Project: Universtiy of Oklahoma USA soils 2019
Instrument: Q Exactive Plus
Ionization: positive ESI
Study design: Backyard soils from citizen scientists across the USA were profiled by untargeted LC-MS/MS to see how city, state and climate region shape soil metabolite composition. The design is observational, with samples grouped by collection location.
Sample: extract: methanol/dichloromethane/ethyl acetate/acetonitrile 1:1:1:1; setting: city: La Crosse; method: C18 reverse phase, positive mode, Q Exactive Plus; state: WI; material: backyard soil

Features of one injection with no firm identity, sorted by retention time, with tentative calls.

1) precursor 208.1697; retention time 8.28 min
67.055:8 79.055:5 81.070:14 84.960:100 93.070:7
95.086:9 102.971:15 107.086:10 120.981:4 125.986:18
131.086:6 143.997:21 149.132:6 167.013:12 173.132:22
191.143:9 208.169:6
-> Best ion formula, uncertain: C13H22NO+. Much of the strong signal is not assigned to this ion.

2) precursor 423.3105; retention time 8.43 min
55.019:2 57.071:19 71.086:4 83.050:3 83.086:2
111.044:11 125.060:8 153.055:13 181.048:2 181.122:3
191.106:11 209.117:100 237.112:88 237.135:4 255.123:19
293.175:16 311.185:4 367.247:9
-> Likely formula C25H42O5 ([M+H]+, ion C25H43O5+).
Peak assignments: m/z 367.247 C21H35O5+ | m/z 311.185 C17H27O5+ | m/z 293.175 C17H25O4+ | m/z 255.123 C13H19O5+ | m/z 237.112 C13H17O4+ | m/z 209.117 C12H17O3+ | m/z 191.106 C12H15O2+ | m/z 153.055 C8H9O3+ | m/z 125.060 C7H9O2+ | m/z 111.044 C6H7O2+ | m/z 57.071 C4H9+

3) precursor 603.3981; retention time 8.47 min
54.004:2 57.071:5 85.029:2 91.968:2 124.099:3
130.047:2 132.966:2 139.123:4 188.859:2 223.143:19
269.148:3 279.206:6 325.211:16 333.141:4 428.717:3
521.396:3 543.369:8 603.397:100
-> Best ion formula, uncertain: C32H56N2NaO7+.
Peak assignments: m/z 603.397 C32H56N2NaO7+ (precursor) | m/z 543.369 C31H52NaO6+ | m/z 325.211 C15H30N2NaO4+ | m/z 269.148 C11H22N2NaO4+ | m/z 139.123 C8H15N2+ | m/z 130.047 C3H9NNaO3+ | m/z 85.029 C4H5O2+ | m/z 57.071 C4H9+

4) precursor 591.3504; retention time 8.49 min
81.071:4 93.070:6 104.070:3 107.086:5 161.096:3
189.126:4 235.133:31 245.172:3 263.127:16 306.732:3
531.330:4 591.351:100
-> Neutral losses: C2H4O2 to 531.330. Fragments with one fitting formula: 107.086 C8H11+, 93.070 C7H9+, 81.071 C6H9+. No confident formula. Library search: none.

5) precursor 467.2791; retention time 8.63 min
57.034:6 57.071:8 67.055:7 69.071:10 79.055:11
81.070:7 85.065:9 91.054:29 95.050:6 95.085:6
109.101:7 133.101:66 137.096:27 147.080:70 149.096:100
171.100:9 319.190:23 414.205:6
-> Ion formula C29H39O5+; adduct and structure open.
Peak assignments: m/z 319.190 C19H27O4+ | m/z 149.096 C10H13O+ | m/z 147.080 C10H11O+ | m/z 137.096 C9H13O+ | m/z 133.101 C10H13+ | m/z 109.101 C8H13+ | m/z 95.085 C7H11+ | m/z 95.050 C6H7O+ | m/z 91.054 C7H7+ | m/z 85.065 C5H9O+ | m/z 81.070 C6H9+ | m/z 79.055 C6H7+ | m/z 69.071 C5H9+ | m/z 67.055 C5H7+ | m/z 57.071 C4H9+ | m/z 57.034 C3H5O+
Structure candidates for C29H40O6 [M+H-H2O]+, most likely first: CCCc1ccc(C2OC(C(O)CO)C3OC(c4ccc(CCC)cc4)OC(CCC)C3O2)cc1 0.30 | something else 0.70

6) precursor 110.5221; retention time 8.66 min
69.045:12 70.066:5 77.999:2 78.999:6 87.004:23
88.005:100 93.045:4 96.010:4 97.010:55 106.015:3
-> No confident formula. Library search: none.

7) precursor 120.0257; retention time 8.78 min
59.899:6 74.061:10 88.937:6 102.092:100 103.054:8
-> No confident formula. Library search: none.

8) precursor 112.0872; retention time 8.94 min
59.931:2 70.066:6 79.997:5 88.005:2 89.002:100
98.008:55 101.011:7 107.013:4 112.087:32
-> Likely formula C5H9N3 ([M+H]+, ion C5H10N3+). Much of the strong signal is not assigned to this ion.

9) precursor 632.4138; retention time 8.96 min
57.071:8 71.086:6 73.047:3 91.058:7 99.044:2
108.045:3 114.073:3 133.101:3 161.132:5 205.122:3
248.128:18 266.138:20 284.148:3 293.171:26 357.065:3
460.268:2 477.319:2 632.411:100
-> Fragments with one fitting formula: 161.132 C12H17+, 133.101 C10H13+, 71.086 C5H11+, 57.071 C4H9+. No confident formula. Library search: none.

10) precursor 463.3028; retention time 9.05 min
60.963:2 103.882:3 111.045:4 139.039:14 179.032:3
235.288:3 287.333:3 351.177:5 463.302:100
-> Fragments with one fitting formula: 111.045 C6H7O2+. Formula candidates: C25H44NaO6+, score 0.15. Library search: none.

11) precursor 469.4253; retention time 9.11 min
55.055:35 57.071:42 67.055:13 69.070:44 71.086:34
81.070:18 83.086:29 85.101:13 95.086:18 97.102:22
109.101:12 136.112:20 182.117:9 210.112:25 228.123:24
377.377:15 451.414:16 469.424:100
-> Probably MG 26:1, C29H56O4, as [M+H]+.
Peak assignments: m/z 469.424 C29H57O4+ (precursor) | m/z 451.414 C29H55O3+ | m/z 377.377 C26H49O+ | m/z 109.101 C8H13+ | m/z 97.102 C7H13+ | m/z 95.086 C7H11+ | m/z 85.101 C6H13+ | m/z 83.086 C6H11+ | m/z 81.070 C6H9+ | m/z 71.086 C5H11+ | m/z 69.070 C5H9+ | m/z 67.055 C5H7+ | m/z 57.071 C4H9+ | m/z 55.055 C4H7+

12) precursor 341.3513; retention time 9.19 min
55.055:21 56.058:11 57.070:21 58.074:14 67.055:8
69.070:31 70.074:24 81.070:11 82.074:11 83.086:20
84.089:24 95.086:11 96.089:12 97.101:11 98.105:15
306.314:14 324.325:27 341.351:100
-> Neutral losses: NH3 to 324.325, H2O + NH3 to 306.314. Fragments with one fitting formula: 97.101 C7H13+, 95.086 C7H11+, 83.086 C6H11+, 81.070 C6H9+, 69.070 C5H9+, 67.055 C5H7+, 57.070 C4H9+, 55.055 C4H7+. No confident formula. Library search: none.

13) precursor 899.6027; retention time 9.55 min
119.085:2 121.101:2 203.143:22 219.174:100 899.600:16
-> Best ion formula, uncertain: C56H83O9+. This ion alone may not settle the call.
Peak assignments: m/z 899.600 C56H83O9+ (precursor) | m/z 219.174 C15H23O+ | m/z 203.143 C14H19O+

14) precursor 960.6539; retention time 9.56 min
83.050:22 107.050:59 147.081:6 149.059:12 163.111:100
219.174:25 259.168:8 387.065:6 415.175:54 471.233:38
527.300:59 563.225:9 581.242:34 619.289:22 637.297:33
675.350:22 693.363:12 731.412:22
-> Fragments with one fitting formula: 107.050 C7H7O+, 83.050 C5H7O+. No confident formula. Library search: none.

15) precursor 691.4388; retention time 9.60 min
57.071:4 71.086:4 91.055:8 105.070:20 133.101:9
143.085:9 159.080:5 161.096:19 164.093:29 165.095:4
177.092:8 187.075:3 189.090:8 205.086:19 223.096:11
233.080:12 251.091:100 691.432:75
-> Fragments with one fitting formula: 143.085 C11H11+, 133.101 C10H13+, 105.070 C8H9+, 91.055 C7H7+. No confident formula. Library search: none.
